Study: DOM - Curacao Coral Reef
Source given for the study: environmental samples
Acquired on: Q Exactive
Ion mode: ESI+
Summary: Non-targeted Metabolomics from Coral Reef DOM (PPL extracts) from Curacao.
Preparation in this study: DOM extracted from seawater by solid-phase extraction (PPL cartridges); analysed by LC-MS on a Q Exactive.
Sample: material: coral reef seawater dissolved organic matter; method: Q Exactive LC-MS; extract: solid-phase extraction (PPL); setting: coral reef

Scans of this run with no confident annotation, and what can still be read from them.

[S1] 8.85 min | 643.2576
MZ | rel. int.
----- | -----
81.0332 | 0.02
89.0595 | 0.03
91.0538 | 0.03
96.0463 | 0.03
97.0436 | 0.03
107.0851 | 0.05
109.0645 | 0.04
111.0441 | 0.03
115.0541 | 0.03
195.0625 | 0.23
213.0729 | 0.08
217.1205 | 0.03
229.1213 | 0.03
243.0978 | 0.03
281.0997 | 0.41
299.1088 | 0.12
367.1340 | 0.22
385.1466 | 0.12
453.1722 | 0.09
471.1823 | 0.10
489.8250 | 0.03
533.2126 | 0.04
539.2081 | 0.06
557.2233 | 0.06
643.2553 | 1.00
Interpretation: [M+Na]+ of C28H44O15, probably CC(O)CC(=O)OC(C)CC(=O)OC(C)CC(=O)OC(C)CC(=O)OC(C)CC(=O)OC(C)CC(=O)OC(C)CC(=O)O. Class: Carboxylic acids and derivatives.
Chance of each structure for C28H44O15 [M+Na]+: CC(O)CC(=O)OC(C)CC(=O)OC(C)CC(=O)OC(C)CC(=O)OC(C)CC(=O)OC(C)CC(=O)OC(C)CC(=O)O, p=0.78 | something else, p=0.22

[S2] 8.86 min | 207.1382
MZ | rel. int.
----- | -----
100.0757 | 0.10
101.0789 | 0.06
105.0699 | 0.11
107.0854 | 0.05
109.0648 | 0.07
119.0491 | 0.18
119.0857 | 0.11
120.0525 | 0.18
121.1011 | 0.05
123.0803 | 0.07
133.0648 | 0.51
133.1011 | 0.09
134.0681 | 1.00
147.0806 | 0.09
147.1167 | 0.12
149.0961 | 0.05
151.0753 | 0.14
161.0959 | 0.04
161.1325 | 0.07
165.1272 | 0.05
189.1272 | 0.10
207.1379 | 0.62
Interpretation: Neutral losses: H2O to 189.1272, C4H8 to 151.0753, C2H4O2 to 147.1167. Likely formula C13H18O2 ([M+H]+, ion C13H19O2+).

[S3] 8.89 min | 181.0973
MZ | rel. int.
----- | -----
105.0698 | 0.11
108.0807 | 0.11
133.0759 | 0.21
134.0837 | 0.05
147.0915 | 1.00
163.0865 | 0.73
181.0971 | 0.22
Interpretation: Neutral losses: H2O to 163.0865. The ion is C9H13N2O2+. Class: Benzene and substituted derivatives.

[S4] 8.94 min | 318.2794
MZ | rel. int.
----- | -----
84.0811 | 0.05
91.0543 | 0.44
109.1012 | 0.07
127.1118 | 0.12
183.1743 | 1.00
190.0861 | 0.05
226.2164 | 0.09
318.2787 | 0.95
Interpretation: Likely formula C21H36NO ([M]+, ion C21H36NO+). Class: Benzene and substituted derivatives.
Chance of each structure for C21H36NO [M]+: CCCCCCCC(=O)CCCC[N+](C)(C)Cc1ccccc1 (in silico), p=0.19 | something else, p=0.81

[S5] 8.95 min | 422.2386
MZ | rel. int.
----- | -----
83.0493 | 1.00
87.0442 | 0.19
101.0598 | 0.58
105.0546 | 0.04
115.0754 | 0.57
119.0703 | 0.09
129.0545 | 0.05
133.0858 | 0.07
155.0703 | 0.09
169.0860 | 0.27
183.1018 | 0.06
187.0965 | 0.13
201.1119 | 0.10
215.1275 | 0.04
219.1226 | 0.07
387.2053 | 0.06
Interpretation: Likely formula C19H32O9 ([M+NH4]+, ion C19H36NO9+). A better scan would help confirm this.

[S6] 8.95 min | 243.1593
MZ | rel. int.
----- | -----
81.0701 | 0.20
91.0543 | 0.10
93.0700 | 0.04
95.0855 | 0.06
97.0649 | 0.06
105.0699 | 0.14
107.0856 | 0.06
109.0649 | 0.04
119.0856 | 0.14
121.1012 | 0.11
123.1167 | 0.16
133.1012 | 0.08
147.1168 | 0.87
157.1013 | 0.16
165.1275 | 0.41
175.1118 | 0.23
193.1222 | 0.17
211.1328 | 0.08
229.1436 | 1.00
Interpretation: Tentatively the lipid FA 12:2;O2 methyl ester (C13H22O4, [M+H]+).

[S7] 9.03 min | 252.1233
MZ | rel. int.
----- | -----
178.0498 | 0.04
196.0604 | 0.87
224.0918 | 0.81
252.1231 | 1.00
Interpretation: Neutral losses: C2H4 to 224.0918, C4H8 to 196.0604. [M+H]+ of C13H17NO4, probably CCOC(=O)c1cc(C(=O)OCC)c(C)nc1C. Class: Pyridines and derivatives.
Chance of each structure for C13H17NO4 [M+H]+: CCOC(=O)c1cc(C(=O)OCC)c(C)nc1C, p=0.73 | diethyl 2-ethylpyridine-3,5-dicarboxylate, CCOC(=O)c1cnc(CC)c(C(=O)OCC)c1, p=0.08 | something else, p=0.19

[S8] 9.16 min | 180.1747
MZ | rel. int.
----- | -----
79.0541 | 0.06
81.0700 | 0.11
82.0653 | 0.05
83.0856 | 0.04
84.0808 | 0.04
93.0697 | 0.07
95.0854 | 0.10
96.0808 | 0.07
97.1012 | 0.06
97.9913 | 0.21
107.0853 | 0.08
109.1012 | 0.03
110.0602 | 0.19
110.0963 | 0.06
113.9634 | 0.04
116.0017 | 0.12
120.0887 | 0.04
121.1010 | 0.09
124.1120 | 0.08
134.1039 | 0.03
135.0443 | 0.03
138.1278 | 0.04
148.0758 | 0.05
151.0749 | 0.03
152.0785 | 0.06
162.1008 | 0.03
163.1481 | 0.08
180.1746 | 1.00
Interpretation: Neutral losses: NH3 to 163.1481, C3H6 to 138.1278, C4H8 to 124.1120, C3H9N to 121.1010. Ion formula probably C12H22N+. May be an in-source fragment.
